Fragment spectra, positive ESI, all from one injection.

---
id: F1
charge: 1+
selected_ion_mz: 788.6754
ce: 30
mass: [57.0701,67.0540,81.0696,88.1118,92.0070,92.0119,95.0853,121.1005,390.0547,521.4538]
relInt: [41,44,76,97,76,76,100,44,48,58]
label: ["C4H9+","C5H7+","C6H9+",null,null,null,"C7H11+","C9H13+",null,"C33H61O4+"]
Call: Best ion formula, uncertain: C49H90NO6+. Eluted at 23.4 min.

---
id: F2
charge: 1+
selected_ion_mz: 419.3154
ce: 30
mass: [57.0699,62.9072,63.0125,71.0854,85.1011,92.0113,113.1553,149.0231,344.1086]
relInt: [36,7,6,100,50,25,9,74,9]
label: ["C4H9+",null,null,"C5H11+","C6H13+",null,null,"C8H5O3+",null]
Call: C26H43O4+; most likely C26H42O4 as [M+H]+. No structure assigned. Likely class: Benzene and substituted derivatives. Eluted at 23.3 min.
Possible structures for C26H42O4 [M+H]+ (probability): Diisononyl phthalate, CC(C)CCCCCCOC(=O)c1ccccc1C(=O)OCCCCCCC(C)C, p=30%; Bis(3,5,5-trimethylhexyl) phthalate, CC(CCOC(=O)c1ccccc1C(=O)OCCC(C)CC(C)(C)C)CC(C)(C)C, p=5%; bis(2,4-dimethylheptyl) benzene-1,2-dicarboxylate, CCCC(C)CC(C)COC(=O)c1ccccc1C(=O)OCC(C)CC(C)CCC, p=3%; something else, p=62%

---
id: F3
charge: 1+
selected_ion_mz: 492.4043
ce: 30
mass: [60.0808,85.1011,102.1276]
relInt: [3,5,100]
label: [null,"C6H13+",null]
Call: Best ion formula, uncertain: C30H54NO4+. Eluted at 23.3 min.

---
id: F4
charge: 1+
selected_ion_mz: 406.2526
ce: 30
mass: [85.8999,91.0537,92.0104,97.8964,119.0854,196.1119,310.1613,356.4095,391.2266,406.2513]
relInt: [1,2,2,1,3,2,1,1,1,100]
label: [null,"C7H7+",null,null,"C9H11+","C14H14N+",null,null,null,"C30H32N+ (precursor)"]
Call: [M+H]+ of C30H31N; best candidate, uncertain: diAMS, CC(C)(c1ccccc1)c1ccc(Nc2ccc(C(C)(C)c3ccccc3)cc2)cc1. Likely class: Benzene and substituted derivatives. This scan alone may not settle the call. Eluted at 23.3 min.
Possible structures for C30H31N [M+H]+ (probability): diAMS, CC(C)(c1ccccc1)c1ccc(Nc2ccc(C(C)(C)c3ccccc3)cc2)cc1, p=61%; something else, p=39%

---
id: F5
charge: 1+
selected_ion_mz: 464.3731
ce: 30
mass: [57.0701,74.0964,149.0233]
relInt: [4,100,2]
label: [null,"C4H12N+",null]
Call: Best ion formula, uncertain: C28H50NO4+. Eluted at 23.3 min.

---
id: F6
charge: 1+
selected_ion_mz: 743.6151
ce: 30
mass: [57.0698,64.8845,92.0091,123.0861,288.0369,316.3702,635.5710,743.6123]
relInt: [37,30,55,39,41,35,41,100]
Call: Best ion formula, uncertain: C45H84NaO6+. This scan alone may not settle the call. Eluted at 23.3 min.

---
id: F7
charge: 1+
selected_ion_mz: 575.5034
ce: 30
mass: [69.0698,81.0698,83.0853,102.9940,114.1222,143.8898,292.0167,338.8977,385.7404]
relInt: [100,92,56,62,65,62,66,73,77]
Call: The ion is C37H67O4+. This scan alone may not settle the call. Some main peaks are unassigned, so the spectrum may be mixed. Eluted at 23.3 min.

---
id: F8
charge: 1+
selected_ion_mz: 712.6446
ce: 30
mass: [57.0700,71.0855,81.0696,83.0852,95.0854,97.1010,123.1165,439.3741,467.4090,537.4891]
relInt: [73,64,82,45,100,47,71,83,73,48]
label: ["C4H9+","C5H11+","C6H9+","C6H11+","C7H11+","C7H13+","C9H15+",null,"C29H55O4+",null]
Call: C43H86NO6+; most likely C43H82O6 as [M+NH4]+. No structure assigned. Eluted at 23.3 min.

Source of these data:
Source: Mus musculus
Acquired on: Thermo Q Exactive Orbitrap
Time: 96 h
Dose: 100 uM
Strain: 3T3-L1
Material: differentiated adipocytes (cultured cells)
Treatment: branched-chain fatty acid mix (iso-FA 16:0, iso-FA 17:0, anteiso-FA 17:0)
Genotype: wild type
Study: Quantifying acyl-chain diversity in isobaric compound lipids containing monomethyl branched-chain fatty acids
